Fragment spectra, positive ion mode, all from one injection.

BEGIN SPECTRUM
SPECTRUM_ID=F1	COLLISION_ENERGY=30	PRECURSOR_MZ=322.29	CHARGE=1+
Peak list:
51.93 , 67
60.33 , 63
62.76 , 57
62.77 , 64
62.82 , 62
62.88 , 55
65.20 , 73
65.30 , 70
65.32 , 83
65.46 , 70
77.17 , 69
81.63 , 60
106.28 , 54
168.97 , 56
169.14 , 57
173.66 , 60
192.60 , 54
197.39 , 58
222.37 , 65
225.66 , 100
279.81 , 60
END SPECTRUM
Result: The ion is C17H40NO4+. This scan alone may not settle the call. It comes off at 18.0 min.

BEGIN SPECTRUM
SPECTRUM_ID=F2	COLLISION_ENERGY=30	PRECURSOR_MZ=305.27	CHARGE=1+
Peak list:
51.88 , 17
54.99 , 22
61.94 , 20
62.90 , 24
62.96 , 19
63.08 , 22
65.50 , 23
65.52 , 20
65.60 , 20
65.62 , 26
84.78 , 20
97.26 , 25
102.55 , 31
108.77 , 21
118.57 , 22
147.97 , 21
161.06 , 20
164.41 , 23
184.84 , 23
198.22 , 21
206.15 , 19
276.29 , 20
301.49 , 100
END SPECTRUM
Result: The ion is C17H37O4+. This scan alone may not settle the call. It comes off at 18.3 min.

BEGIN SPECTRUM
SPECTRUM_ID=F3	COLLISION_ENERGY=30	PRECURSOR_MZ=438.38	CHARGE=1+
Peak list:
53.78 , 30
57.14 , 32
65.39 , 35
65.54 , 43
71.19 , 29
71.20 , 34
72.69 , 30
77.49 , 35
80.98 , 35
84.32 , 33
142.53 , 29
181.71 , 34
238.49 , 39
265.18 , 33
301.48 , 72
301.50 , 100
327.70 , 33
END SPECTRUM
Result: The ion is C23H52NO6+. This scan alone may not settle the call. It comes off at 18.1 min.

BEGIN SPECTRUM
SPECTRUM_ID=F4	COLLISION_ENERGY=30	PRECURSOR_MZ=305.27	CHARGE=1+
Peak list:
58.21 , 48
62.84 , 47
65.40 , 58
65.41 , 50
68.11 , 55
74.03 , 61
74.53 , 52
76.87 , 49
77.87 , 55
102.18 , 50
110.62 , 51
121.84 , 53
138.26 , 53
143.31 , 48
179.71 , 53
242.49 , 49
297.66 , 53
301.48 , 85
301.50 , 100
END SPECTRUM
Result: Tentative composition C17H37O4+. This ion alone may not settle the call. It comes off at 17.7 min.

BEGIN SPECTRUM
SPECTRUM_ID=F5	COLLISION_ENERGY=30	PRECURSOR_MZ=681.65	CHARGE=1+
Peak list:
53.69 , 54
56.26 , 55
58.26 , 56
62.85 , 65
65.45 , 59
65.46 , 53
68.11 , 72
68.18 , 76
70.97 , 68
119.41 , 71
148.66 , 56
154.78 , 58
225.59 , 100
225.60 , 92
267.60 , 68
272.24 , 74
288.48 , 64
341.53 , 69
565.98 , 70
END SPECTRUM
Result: The ion is C42H85N2O4+. This scan alone may not settle the call. It comes off at 18.2 min.

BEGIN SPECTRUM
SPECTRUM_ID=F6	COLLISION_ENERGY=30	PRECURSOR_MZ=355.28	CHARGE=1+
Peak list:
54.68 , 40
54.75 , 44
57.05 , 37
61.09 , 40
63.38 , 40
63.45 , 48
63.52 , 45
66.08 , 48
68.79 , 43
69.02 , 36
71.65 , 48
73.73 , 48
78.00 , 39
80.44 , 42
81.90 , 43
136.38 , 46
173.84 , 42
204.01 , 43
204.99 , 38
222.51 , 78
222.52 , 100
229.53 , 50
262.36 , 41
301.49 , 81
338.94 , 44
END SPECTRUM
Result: The ion is C19H40NaO4+. This ion alone may not settle the call. It comes off at 18.2 min.

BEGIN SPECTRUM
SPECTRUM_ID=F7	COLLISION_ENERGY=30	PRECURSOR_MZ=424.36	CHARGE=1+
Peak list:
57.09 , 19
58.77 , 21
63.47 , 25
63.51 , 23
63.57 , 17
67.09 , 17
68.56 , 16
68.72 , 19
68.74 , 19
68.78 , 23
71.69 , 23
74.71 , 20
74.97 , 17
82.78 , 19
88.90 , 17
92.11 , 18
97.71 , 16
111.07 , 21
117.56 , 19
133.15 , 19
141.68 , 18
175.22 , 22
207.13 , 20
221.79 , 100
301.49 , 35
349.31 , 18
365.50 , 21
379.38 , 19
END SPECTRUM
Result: Tentative composition C22H50NO6+. This scan alone may not settle the call. It comes off at 17.9 min.

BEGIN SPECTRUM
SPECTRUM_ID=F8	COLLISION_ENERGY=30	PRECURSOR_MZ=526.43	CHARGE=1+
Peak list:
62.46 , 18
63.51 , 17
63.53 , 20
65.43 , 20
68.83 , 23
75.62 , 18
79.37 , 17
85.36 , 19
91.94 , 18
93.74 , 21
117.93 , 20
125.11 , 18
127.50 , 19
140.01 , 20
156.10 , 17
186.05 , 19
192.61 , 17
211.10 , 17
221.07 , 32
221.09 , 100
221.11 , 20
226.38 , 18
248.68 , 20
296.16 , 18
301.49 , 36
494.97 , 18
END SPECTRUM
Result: The ion is C27H60NO8+. This scan alone may not settle the call. It comes off at 18.2 min.

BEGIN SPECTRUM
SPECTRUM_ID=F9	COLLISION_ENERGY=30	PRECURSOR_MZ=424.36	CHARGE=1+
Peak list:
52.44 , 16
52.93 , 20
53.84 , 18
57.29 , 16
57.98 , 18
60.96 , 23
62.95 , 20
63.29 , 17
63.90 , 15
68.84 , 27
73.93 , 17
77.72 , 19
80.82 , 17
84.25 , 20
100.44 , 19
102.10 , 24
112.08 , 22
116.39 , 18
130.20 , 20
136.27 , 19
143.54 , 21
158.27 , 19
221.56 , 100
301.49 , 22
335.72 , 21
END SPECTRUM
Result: The ion is C22H50NO6+. This scan alone may not settle the call. It comes off at 18.2 min.

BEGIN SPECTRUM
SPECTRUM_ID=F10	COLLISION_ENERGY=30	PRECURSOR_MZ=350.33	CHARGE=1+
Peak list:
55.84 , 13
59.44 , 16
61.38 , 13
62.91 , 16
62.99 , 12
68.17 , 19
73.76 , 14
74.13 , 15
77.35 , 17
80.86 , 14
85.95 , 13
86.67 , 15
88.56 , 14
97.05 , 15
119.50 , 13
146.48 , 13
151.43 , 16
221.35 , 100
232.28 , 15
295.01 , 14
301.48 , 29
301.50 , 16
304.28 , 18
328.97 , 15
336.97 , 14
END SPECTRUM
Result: The ion is C19H44NO4+. This scan alone may not settle the call. It comes off at 18.2 min.

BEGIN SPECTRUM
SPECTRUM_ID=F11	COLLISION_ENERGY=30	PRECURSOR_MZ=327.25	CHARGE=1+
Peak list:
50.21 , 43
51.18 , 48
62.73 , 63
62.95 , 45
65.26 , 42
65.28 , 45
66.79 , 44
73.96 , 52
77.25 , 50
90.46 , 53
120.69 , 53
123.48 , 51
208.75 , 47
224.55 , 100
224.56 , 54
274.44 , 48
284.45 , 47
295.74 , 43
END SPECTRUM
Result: The ion is C17H36NaO4+. This ion alone may not settle the call. It comes off at 18.1 min.

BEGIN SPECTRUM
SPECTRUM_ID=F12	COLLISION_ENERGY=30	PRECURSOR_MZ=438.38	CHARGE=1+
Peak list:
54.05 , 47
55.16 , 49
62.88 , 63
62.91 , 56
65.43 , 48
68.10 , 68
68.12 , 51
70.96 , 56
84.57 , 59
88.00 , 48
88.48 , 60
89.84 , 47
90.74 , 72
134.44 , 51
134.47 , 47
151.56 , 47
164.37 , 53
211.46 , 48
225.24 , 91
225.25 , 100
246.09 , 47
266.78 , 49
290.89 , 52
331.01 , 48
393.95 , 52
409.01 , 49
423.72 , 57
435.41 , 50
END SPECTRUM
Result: The ion is C23H52NO6+. This scan alone may not settle the call. It comes off at 17.6 min.

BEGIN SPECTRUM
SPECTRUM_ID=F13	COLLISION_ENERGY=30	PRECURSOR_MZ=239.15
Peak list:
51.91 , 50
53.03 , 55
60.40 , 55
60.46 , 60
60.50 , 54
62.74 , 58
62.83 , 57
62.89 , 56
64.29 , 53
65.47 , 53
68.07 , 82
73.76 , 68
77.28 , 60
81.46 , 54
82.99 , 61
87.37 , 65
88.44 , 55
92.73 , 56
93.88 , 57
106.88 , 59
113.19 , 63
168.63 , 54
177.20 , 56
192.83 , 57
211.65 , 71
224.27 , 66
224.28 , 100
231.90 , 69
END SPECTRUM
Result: The ion is C10H23O6+. This scan alone may not settle the call. The spectrum may be mixed. It comes off at 18.0 min.

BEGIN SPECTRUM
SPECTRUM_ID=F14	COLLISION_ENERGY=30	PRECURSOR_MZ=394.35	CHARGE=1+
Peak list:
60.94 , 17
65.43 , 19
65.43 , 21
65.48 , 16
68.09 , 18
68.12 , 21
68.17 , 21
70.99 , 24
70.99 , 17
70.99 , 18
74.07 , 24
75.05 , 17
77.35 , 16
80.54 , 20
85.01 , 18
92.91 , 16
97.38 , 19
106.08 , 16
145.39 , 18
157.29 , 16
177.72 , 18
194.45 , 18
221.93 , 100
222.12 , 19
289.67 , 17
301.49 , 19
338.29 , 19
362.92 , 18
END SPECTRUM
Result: The ion is C21H48NO5+. This scan alone may not settle the call. It comes off at 18.2 min.

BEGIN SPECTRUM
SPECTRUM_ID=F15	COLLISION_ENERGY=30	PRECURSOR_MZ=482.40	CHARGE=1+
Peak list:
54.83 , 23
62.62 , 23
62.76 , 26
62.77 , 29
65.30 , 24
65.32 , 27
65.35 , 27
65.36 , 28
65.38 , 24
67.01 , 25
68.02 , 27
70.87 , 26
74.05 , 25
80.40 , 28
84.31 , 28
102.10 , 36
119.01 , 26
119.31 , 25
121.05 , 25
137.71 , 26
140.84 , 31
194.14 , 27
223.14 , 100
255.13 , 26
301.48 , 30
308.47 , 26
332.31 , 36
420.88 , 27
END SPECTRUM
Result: The ion is C25H56NO7+. This scan alone may not settle the call. It comes off at 18.2 min.

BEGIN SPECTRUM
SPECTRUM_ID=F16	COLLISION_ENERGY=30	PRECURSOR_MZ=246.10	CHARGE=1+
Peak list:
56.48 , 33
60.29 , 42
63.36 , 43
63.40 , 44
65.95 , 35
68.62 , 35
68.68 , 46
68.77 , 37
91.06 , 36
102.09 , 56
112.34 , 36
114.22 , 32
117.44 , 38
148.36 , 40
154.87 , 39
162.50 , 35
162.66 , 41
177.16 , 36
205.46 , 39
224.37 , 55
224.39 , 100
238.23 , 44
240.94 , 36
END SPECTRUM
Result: Likely calcium adduct ion: CaC9H20NO4+. This scan alone may not settle the call. Estimated probability 0.84. It comes off at 18.3 min.

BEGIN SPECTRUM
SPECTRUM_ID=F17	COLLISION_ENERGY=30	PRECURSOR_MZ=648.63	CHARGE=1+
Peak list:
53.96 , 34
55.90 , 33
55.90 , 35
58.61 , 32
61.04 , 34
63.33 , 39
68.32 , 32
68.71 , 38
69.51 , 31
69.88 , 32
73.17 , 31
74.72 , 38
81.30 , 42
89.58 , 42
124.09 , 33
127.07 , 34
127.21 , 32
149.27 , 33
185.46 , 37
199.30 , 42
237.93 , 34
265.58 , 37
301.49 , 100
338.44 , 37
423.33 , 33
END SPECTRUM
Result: Tentative composition C42H82NO3+. This ion alone may not settle the call. It comes off at 18.0 min.

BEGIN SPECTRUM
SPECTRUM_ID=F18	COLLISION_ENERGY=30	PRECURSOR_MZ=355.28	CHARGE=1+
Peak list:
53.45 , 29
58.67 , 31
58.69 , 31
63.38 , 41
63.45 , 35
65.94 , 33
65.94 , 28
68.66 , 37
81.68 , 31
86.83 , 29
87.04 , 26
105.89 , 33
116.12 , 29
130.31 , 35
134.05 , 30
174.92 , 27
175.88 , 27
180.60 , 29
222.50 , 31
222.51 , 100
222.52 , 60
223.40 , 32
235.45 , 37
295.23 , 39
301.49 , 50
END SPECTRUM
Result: Tentative composition C19H40NaO4+. This ion alone may not settle the call. It comes off at 17.7 min.

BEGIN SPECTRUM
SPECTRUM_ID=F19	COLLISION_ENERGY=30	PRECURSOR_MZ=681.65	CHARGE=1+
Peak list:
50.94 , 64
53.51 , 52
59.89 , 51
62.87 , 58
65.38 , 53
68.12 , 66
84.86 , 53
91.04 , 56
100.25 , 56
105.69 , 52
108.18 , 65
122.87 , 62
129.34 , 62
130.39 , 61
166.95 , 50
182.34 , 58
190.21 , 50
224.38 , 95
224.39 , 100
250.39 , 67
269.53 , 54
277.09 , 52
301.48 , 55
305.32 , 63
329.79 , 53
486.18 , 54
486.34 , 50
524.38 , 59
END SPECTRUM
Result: The ion is C42H85N2O4+. This scan alone may not settle the call. It comes off at 17.6 min.

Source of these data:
Acquired on: Thermo Q Exactive HF-X Orbitrap
Preparation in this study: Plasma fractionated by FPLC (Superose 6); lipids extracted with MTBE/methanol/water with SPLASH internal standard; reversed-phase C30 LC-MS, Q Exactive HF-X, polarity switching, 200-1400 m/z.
Method: reversed phase C30, polarity switching
Run type: pooled QC
Run details: material: Blood (plasma); sample source: Plasma VLDL Fraction; sec fraction: QC Pool
Title: Lipidomics characterization from plasma VLDL fractions isolated from human PNPLA3 wild type and human PNPLA3(I148M) knock in mice.
